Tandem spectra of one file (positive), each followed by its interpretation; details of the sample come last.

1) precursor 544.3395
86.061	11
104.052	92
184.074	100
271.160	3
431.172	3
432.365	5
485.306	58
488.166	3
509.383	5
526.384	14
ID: Tentative composition C28H51NO7P+. This scan alone may not settle the call. RT 19.2 min.

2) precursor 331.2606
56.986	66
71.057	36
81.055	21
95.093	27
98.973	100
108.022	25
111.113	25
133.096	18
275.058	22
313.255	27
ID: Tentative composition C20H36NaO2+. This ion alone may not settle the call. Some main peaks are unassigned, so the spectrum may be mixed. RT 19.2 min.

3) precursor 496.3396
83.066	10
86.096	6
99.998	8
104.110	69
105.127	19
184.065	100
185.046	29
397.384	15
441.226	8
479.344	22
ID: Composition C24H51NO7P+; not identified further. RT 19.2 min.

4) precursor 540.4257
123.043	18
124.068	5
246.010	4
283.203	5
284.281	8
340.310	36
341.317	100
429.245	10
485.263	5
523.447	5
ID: Composition C31H58NO6+; not identified further. This scan alone may not settle the call. Some main peaks are unassigned, so the spectrum may be mixed. RT 19.2 min.

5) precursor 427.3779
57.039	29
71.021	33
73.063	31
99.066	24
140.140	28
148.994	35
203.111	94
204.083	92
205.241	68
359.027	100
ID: Composition C26H51O4+; not identified further. This scan alone may not settle the call. Some main peaks are unassigned, so the spectrum may be mixed. RT 19.2 min.

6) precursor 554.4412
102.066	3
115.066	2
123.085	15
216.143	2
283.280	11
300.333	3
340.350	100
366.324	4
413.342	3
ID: Composition C32H60NO6+; not identified further. This scan alone may not settle the call. Some main peaks are unassigned, so the spectrum may be mixed. RT 19.2 min.

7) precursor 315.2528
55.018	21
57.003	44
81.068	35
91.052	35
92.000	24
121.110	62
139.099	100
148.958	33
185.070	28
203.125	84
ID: Composition C18H35O4+; not identified further. This scan alone may not settle the call. Some main peaks are unassigned, so the spectrum may be mixed. RT 19.3 min.

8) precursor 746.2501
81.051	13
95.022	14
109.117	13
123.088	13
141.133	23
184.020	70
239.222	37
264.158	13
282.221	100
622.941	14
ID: Tentative composition C32H44NO19+. This scan alone may not settle the call. (p = 0.79). RT 19.2 min.
Peaks:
264.158: C15H22NO3+
282.221: C20H28N+

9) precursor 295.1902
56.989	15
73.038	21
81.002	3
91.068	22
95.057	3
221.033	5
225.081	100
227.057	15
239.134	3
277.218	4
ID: Likely siloxane background ion. This scan alone may not settle the call. (p = 0.93). RT 19.3 min.

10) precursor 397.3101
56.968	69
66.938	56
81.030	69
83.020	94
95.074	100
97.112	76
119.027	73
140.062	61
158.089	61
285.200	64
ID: Unknown. RT 19.2 min.

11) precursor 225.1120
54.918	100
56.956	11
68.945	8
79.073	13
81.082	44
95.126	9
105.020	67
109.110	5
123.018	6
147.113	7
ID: Composition C12H17O4+; not identified further. This scan alone may not settle the call. RT 19.3 min.

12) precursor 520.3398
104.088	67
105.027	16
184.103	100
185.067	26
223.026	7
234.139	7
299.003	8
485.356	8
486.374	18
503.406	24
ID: Composition C26H51NO7P+; not identified further. This scan alone may not settle the call. Some main peaks are unassigned, so the spectrum may be mixed. RT 19.3 min.

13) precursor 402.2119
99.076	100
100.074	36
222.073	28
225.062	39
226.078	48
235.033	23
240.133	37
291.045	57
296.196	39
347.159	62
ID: Likely siloxane background ion. This scan alone may not settle the call. (p = 0.93). RT 19.3 min.

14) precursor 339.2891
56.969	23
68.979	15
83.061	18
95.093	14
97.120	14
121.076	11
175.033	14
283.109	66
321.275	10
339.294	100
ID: Not annotated. RT 19.2 min.

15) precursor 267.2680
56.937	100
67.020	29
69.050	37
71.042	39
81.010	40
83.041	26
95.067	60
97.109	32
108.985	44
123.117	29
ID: Tentative composition C18H35O+. Some main peaks are unassigned, so the spectrum may be mixed. RT 19.3 min.

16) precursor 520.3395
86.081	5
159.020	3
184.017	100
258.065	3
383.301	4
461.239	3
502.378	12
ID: Composition C26H51NO7P+; not identified further. This scan alone may not settle the call. RT 19.2 min.

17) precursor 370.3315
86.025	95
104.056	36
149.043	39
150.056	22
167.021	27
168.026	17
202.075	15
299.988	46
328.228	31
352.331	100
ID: Tentative composition C22H44NO3+. Some main peaks are unassigned, so the spectrum may be mixed. RT 19.3 min.

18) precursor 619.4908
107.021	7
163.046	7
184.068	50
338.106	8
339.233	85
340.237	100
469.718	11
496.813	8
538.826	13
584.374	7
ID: Tentative composition C36H68NaO6+. This scan alone may not settle the call. RT 19.2 min.

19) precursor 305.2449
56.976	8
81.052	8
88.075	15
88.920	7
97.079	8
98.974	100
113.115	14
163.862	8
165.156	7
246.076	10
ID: No confident match or formula. RT 19.3 min.

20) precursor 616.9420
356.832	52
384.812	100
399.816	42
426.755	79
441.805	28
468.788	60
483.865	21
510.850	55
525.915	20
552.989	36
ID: Likely inorganic or metal-containing ion. (p = 0.65). RT 19.2 min.

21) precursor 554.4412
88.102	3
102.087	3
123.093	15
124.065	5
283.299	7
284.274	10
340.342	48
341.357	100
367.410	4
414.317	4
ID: Composition C32H60NO6+; not identified further. This scan alone may not settle the call. Some main peaks are unassigned, so the spectrum may be mixed. RT 19.2 min.

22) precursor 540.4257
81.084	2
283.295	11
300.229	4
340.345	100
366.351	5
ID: Composition C31H58NO6+; not identified further. This scan alone may not settle the call. RT 19.2 min.

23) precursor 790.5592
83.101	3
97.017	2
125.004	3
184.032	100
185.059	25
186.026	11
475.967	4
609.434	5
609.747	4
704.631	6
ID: Tentative composition C42H81NO10P+. RT 19.2 min.

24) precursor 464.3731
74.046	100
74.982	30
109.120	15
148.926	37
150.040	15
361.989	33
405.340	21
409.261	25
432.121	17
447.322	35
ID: Tentative composition C28H50NO4+. Some main peaks are unassigned, so the spectrum may be mixed. RT 19.2 min.

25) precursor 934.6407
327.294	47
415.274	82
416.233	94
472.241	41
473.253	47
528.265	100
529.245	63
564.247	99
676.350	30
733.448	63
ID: Tentative composition C56H88NO10+. This scan alone may not settle the call. RT 19.3 min.

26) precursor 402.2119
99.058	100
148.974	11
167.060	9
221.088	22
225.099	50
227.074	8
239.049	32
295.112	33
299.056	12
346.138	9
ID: Likely siloxane background ion. This scan alone may not settle the call. (p = 0.93). RT 19.2 min.

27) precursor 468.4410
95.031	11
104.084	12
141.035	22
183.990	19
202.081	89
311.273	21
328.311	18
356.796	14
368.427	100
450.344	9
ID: Tentative composition C29H58NO3+. This scan alone may not settle the call. RT 19.3 min.

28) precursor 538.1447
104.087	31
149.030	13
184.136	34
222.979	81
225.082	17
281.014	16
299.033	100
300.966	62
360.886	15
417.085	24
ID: Likely siloxane background ion. This scan alone may not settle the call. (p = 0.93). RT 19.2 min.

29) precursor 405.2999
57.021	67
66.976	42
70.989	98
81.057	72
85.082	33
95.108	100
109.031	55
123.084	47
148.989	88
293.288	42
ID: Tentative composition C25H41O4+. This scan alone may not settle the call. RT 19.3 min.

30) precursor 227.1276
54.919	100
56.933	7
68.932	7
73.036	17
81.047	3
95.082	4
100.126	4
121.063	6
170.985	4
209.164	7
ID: Composition C12H19O4+; not identified further. This scan alone may not settle the call. Some main peaks are unassigned, so the spectrum may be mixed. RT 19.3 min.

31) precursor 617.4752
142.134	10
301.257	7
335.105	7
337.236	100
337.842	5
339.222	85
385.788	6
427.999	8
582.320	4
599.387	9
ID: Tentative composition C36H66NaO6+. (p = 0.64). RT 19.2 min.
Peaks:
337.236: C20H33O4+

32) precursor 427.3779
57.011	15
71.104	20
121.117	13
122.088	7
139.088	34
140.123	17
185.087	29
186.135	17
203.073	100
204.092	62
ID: Composition C26H51O4+; not identified further. This scan alone may not settle the call. Some main peaks are unassigned, so the spectrum may be mixed. RT 19.2 min.

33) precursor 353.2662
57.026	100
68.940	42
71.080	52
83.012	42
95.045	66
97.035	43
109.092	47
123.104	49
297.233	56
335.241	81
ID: No confident match or formula. RT 19.3 min.

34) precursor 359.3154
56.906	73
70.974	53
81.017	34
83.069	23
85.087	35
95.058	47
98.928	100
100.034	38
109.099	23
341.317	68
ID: Composition C21H43O4+; not identified further. This scan alone may not settle the call. Some main peaks are unassigned, so the spectrum may be mixed. RT 19.3 min.

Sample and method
Organism: Homo sapiens
MS platform: Orbitrap Eclipse
Material: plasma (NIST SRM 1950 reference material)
Method: MS/MS in quadrupole linear ion trap
Title: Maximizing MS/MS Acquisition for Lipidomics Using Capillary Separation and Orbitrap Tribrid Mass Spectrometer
Keywords: lipidomics, nanoLC, tribrid instrument
Repository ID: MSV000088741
